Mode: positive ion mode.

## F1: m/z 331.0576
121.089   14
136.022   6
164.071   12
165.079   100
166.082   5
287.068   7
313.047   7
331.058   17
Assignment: Fragment formulas: 313.047 C16H13N2OS2+, 287.068 C15H15N2S2+, 164.071 C9H10NO2+, 136.022 C7H6NS+. Tentative composition C16H15N2O2S2+. Retention time: 14.4 min.

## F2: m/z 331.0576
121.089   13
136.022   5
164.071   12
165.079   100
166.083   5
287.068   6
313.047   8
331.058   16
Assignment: Fragment formulas: 313.047 C16H13N2OS2+, 287.068 C15H15N2S2+, 164.071 C9H10NO2+, 136.022 C7H6NS+. Tentative composition C16H15N2O2S2+. Retention time: 14.5 min.

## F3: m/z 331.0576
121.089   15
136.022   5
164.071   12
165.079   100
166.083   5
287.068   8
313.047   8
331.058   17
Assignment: Fragment formulas: 313.047 C16H13N2OS2+, 287.068 C15H15N2S2+, 164.071 C9H10NO2+. Tentative composition C16H15N2O2S2+. Retention time: 14.5 min.

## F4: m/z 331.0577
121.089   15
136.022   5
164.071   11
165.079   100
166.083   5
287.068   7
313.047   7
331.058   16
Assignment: Assigned ions: 313.047 C16H13N2OS2+, 287.068 C15H15N2S2+, 164.071 C9H10NO2+, 136.022 C7H6NS+. Tentative composition C16H15N2O2S2+. Retention time: 14.5 min.

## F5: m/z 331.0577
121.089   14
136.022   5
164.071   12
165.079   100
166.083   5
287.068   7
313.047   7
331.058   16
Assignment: Assigned ions: 313.047 C16H13N2OS2+, 287.068 C15H15N2S2+, 164.071 C9H10NO2+, 136.022 C7H6NS+. Tentative composition C16H15N2O2S2+. Retention time: 14.5 min.

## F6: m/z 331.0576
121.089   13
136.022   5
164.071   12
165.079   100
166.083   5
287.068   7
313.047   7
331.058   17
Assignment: Assigned ions: 313.047 C16H13N2OS2+, 287.068 C15H15N2S2+, 164.071 C9H10NO2+, 136.022 C7H6NS+. Tentative composition C16H15N2O2S2+. Retention time: 14.5 min.

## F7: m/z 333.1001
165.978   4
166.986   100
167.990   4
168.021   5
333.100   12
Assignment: Likely metal adduct ion. Retention time: 14.5 min.

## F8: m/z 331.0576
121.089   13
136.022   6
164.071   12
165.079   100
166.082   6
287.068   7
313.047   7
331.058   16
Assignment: Fragment formulas: 287.068 C15H15N2S2+, 164.071 C9H10NO2+. Tentative composition C16H15N2O2S2+. Retention time: 14.5 min.

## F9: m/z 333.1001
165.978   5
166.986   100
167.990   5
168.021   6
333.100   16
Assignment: Likely metal adduct ion. Retention time: 14.5 min.

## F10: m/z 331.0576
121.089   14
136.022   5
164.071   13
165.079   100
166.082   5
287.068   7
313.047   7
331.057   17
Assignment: Tentative composition C16H15N2O2S2+. Retention time: 14.5 min.

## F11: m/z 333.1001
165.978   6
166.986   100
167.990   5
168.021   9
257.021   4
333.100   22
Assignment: Likely metal adduct ion. Retention time: 14.5 min.

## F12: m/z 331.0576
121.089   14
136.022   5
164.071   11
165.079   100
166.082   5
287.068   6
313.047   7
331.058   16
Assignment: Peaks explained: 313.047 C16H13N2OS2+, 164.071 C9H10NO2+. Tentative composition C16H15N2O2S2+. Retention time: 14.5 min.

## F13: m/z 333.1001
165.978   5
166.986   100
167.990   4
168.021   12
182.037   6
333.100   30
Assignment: Likely metal adduct ion. Retention time: 14.5 min.

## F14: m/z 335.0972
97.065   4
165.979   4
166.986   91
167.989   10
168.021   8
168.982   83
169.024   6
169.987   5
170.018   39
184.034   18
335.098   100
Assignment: Formula candidates: C10H21N2NaO7P+ 0.54; C12H20N2O7P+ 0.18. Top candidate: [M+Na]+ of C10H21N2O7P. Retention time: 14.5 min.

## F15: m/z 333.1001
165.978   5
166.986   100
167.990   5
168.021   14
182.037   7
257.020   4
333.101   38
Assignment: Likely metal adduct ion. Retention time: 14.5 min.

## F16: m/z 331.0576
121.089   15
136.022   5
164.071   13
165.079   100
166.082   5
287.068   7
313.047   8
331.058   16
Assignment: Tentative composition C16H15N2O2S2+. Retention time: 14.5 min.

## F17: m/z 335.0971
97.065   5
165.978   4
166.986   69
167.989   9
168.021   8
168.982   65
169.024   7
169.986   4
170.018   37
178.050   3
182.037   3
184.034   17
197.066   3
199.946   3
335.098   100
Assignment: Formula candidates: C10H21N2NaO7P+ 0.47. Retention time: 14.5 min.

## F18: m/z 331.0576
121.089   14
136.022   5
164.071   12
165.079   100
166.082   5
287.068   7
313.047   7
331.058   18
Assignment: Fragments: 313.047 C16H13N2OS2+, 287.068 C15H15N2S2+, 164.071 C9H10NO2+, 136.022 C7H6NS+. Tentative composition C16H15N2O2S2+. Retention time: 14.6 min.

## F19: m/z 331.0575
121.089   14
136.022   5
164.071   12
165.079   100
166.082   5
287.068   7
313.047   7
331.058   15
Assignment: Peaks explained: 313.047 C16H13N2OS2+, 287.068 C15H15N2S2+, 164.071 C9H10NO2+, 136.022 C7H6NS+. Tentative composition C16H15N2O2S2+. Retention time: 14.6 min.

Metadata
Source given for the study: environmental samples
Sample metadata: material: fracking fluid; method: hydroxyl derivatization
Project: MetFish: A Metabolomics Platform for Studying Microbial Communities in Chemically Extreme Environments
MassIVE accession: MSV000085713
